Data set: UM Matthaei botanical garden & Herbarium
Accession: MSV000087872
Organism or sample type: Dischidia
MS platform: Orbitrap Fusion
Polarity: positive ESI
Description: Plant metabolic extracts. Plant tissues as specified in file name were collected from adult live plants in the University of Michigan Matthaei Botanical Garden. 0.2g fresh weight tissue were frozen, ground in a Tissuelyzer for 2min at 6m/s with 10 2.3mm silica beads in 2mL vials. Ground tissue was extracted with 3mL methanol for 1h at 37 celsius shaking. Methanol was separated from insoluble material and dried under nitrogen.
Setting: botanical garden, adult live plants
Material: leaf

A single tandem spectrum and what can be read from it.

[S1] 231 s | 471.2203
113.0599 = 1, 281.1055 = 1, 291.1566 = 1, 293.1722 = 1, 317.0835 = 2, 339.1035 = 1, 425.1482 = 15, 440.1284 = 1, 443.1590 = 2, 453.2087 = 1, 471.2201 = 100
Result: Tentative composition C21H36NaO10+. A better scan would help confirm this.
